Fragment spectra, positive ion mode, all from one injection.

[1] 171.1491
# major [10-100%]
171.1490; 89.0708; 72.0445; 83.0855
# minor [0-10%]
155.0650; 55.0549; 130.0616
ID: Fragments: 89.0708 C3H9N2O+, 83.0855 C6H11+, 72.0445 C3H6NO+. Likely formula C9H18N2O ([M+H]+, ion C9H19N2O+). RT = 5.9 min.
Ranked candidates for C9H18N2O [M+H]+: 3-Cyclohexyl-1,1-dimethylurea, CN(C)C(=O)NC1CCCCC1 0.28; none of these 0.72

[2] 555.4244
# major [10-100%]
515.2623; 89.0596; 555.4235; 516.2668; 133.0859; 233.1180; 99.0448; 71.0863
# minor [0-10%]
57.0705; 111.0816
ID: Ion formula probably C32H59O7+. Another ion of the same compound would help confirm this. RT = 5.9 min

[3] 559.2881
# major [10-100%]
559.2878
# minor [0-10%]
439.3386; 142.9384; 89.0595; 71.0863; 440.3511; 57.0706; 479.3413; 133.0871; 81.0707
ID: Low-mass fragments fit 89.0595 C4H9O2+, 81.0707 C6H9+, 71.0863 C5H11+, 57.0706 C4H9+. RT = 5.9 min

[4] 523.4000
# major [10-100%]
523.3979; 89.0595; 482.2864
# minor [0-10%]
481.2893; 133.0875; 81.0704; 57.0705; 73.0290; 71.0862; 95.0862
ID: Low-mass fragments fit 89.0595 C4H9O2+, 81.0704 C6H9+, 73.0290 C3H5O2+, 71.0862 C5H11+, 57.0705 C4H9+. RT = 5.9 min

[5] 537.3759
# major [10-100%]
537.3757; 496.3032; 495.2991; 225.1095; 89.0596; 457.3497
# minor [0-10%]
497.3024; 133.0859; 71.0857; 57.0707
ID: Ion formula probably C29H54NaO7+. A better scan would help confirm this. RT = 5.9 min

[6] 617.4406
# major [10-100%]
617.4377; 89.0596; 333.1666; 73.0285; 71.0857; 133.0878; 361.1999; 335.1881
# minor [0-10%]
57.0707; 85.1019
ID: Low-mass fragments fit 89.0596 C4H9O2+, 85.1019 C6H13+, 73.0285 C3H5O2+, 71.0857 C5H11+, 57.0707 C4H9+. RT = 5.9 min

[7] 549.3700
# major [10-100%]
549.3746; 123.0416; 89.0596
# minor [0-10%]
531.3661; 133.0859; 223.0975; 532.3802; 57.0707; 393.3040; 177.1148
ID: Fragment formulas: 531.3661 C30H52NaO6+, 223.0975 C12H15O4+, 123.0416 C5H8NaO2+. Ion formula probably C30H54NaO7+. RT = 5.9 min

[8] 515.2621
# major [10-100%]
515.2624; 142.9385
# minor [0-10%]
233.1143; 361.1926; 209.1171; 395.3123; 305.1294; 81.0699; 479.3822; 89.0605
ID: Low-mass fragments fit 89.0605 C4H9O2+, 81.0699 C6H9+. RT = 5.9 min

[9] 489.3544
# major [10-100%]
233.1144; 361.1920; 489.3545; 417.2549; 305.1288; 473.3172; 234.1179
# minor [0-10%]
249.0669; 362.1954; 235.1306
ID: The ion is C28H50NaO5+. A better scan would help confirm this. RT = 5.9 min

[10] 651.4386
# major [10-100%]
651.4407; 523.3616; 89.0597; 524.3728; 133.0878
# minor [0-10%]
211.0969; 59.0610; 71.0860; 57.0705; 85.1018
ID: Ion formula probably C35H64NaO9+. A better scan would help confirm this. RT = 5.9 min

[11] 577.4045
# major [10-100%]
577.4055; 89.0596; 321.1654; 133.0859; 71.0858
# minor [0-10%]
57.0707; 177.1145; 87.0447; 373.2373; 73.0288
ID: Likely formula C32H58O7 ([M+Na]+, ion C32H58NaO7+). A better scan would help confirm this. RT = 5.9 min

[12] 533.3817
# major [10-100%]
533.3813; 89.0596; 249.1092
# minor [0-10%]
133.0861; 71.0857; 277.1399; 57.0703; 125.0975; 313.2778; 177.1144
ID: Likely formula C30H54O6 ([M+Na]+, ion C30H54NaO6+). Another ion of the same compound would help confirm this. RT = 5.9 min

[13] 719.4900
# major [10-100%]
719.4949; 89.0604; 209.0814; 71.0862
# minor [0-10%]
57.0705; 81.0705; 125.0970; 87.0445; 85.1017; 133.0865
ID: Low-mass fragments fit 89.0604 C4H9O2+, 87.0445 C4H7O2+, 81.0705 C6H9+, 71.0862 C5H11+, 57.0705 C4H9+. RT = 5.9 min

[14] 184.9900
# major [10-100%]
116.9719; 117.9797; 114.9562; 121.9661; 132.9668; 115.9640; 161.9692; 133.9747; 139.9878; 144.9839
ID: Reads as inorganic or metal-containing ion. RT = 5.9 min

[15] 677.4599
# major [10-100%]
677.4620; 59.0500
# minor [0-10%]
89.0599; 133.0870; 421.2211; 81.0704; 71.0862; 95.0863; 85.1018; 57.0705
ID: Low-mass fragments fit 95.0863 C7H11+, 89.0599 C4H9O2+, 81.0704 C6H9+, 71.0862 C5H11+, 59.0500 C3H7O+. Ranked ion formulas (unconfirmed): C39H65O9+ 0.41. RT = 5.9 min

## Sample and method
Organism or sample type: Homo sapiens
Mass spectrometer: Q Exactive
Preparation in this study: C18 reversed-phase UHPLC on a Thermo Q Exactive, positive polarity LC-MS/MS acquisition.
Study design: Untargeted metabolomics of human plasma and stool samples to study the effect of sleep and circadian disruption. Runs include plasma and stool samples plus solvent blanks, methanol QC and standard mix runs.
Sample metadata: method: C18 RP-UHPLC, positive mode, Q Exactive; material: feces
Data set: ONR HumanStudy
Tags: Sleep
Accession: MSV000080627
